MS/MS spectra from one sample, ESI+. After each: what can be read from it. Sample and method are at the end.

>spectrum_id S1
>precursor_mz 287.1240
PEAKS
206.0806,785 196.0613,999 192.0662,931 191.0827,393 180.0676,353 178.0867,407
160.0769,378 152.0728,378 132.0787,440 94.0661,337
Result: Ion formula probably C12H19N2O6+. This spectrum alone may not be enough to confirm it. Confidence 0.65. tR 2.6 min.
Peak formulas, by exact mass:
  206.0806: C11H12NO3+ loss of CH7NO3
  196.0613: C9H10NO4+ loss of C3H9NO2
  192.0662: C10H10NO3+ loss of C2H9NO3
  191.0827: C10H11N2O2+ loss of C2H8O4
  178.0867: C10H12NO2+
  94.0661: C6H8N+

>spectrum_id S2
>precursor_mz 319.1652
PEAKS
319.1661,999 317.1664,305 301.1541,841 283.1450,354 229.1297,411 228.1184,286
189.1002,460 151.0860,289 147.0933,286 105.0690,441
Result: Ion C17H23N2O4+, likely [M+H]+ of C17H22N2O4; structure open. tR 2.6 min.

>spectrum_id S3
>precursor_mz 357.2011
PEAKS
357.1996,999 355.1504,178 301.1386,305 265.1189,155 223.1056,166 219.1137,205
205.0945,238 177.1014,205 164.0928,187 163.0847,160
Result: Mass differences fit C4H8 to 301.1386. Formula candidates: C17H29N2O6+ (score 0.18, explains 62%). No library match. tR 2.5 min.

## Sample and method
Organism: Solanum tuberosum
Acquired on: maXis Impact
Preparation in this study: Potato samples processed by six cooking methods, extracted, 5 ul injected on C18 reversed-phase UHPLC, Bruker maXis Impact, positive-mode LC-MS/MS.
Flesh color: White
Method: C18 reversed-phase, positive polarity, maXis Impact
Material: potato tuber
Treatment: Chips
Strain: Russet Burbank
Study: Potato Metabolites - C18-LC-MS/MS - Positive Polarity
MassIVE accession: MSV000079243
